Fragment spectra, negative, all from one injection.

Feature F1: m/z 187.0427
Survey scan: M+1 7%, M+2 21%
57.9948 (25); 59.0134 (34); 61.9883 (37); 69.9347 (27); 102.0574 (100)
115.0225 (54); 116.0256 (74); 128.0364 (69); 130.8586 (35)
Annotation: Best ion formula, uncertain: C8H11O3S-. A better scan would help confirm this. Much of the strong signal is not assigned to this ion. Observed at 4.1 min. Energy setting: 53.

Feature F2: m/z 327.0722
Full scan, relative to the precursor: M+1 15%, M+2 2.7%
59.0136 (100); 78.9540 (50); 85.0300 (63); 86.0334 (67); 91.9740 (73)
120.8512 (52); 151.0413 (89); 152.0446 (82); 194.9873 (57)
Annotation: Mass differences fit C6H8O6 to 151.0413. Best ion formula, uncertain: C14H15O9-. A better scan would help confirm this. Observed at 4.5 min. Energy setting: 53.

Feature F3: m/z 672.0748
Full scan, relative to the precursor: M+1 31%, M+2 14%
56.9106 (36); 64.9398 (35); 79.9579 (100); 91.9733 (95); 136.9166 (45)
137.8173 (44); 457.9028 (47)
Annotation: Reads as inorganic or metal-containing ion. (p = 0.65). Observed at 4.6 min. Energy setting: 53.

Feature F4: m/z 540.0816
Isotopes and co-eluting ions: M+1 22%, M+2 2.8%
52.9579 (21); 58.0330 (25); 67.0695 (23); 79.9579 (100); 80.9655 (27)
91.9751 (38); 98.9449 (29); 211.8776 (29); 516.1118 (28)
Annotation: Reads as inorganic or metal-containing ion. (p = 0.65). Observed at 4.5 min. Energy setting: 53.

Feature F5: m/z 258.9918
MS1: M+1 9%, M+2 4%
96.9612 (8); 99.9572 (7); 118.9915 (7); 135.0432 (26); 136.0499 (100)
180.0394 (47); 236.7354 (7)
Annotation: The ion is C9H7O7S-. A better scan would help confirm this. Much of the strong signal is not assigned to this ion. Observed at 4.2 min. Energy setting: 53.

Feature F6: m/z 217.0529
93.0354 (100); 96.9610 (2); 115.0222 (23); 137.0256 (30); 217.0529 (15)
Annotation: Ranked ion formulas (unconfirmed): C9H13O4S- (score 0.27, explains 77%). The spectrum may be mixed. Observed at 3.9 min. Energy setting: 53.

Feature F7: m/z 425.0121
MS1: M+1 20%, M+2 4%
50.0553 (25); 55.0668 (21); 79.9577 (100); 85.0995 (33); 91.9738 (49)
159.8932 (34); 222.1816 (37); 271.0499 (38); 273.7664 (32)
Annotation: Best ion formula, uncertain: C16H13N2O8S2-. A better scan would help confirm this. (p = 0.80). Observed at 4.5 min. Energy setting: 53.
Possible structures for C8H7NO4S [2M-H]- (probability): Indoxyl sulfate, O=S(=O)(O)Oc1c[nH]c2ccccc12: 0.30; something else: 0.70

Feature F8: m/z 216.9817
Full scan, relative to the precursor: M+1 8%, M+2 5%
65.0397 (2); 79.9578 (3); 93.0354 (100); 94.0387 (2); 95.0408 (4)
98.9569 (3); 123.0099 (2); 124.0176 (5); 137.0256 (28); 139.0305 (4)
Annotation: Mass differences fit SO3 to 137.0256. Fragments: 137.0256 C7H5O3-, 93.0354 C6H5O-. Best ion formula, uncertain: C7H5O6S-. (p = 0.80). Observed at 3.7 min. Energy setting: 53.
Possible structures for C7H6O6S [M-H]- (probability): 4-Hydroxybenzoic acid sulfate, O=C(O)c1ccc(OS(=O)(=O)O)cc1: 0.11; 3-Hydroxybenzoic acid sulfate, O=C(O)c1cccc(OS(=O)(=O)O)c1: 0.10; something else: 0.79

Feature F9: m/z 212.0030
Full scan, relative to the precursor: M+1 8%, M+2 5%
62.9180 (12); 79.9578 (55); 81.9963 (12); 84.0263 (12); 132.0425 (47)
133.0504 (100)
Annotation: Best ion formula, uncertain: C8H6NO4S-. Much of the strong signal is not assigned to this ion. Observed at 4.2 min. Energy setting: 53.

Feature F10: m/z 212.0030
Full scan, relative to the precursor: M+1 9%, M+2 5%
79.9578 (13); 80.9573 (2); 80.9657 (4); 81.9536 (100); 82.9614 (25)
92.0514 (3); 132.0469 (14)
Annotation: Reads as inorganic or metal-containing ion. (p = 0.80). Observed at 4.6 min. Energy setting: 53.

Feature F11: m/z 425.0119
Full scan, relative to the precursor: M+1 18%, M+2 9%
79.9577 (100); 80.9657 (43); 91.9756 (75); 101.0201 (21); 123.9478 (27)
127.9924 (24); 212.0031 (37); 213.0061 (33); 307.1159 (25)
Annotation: Reads as inorganic or metal-containing ion. (p = 0.80). Observed at 4.6 min. Energy setting: 53.

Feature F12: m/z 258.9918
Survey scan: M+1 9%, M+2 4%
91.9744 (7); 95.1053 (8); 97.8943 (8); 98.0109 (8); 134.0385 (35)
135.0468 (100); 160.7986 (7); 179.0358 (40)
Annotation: Mass differences fit SO3 to 179.0358. Best ion formula, uncertain: C9H7O7S-. The call may need more than this one scan. Much of the strong signal is not assigned to this ion. Observed at 4.2 min. Energy setting: 53.

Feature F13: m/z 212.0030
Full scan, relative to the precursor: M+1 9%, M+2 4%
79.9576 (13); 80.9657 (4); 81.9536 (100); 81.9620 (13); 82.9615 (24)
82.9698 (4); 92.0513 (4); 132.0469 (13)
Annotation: Reads as inorganic or metal-containing ion. (p = 0.80). Observed at 4.5 min. Energy setting: 53.

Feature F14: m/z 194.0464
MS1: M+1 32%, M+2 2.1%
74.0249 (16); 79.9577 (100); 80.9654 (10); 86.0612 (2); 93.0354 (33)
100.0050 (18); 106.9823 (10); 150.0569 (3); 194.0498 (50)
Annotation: Unknown. Observed at 3.8 min. Energy setting: 53.

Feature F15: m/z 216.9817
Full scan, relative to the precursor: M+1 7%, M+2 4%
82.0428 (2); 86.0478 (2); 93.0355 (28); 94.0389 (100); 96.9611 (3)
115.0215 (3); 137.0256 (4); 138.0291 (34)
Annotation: Best ion formula, uncertain: C7H5O6S-. Much of the strong signal is not assigned to this ion. Observed at 3.8 min. Energy setting: 53.

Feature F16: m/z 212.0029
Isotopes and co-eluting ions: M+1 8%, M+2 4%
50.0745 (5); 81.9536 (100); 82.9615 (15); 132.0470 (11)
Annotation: Reads as inorganic or metal-containing ion. (p = 0.80). Observed at 4.4 min. Energy setting: 53.

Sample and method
Source: Rattus norvegicus
Instrument: Thermo Q Exactive Orbitrap
Sample metadata: material: serum; treatment: vehicle (saline); health: control (group housed); time: 3 weeks treatment; chromatography: HILIC; SeQuant ZIC-HILIC (150 x 2.1mm,5um); group: Control
Title: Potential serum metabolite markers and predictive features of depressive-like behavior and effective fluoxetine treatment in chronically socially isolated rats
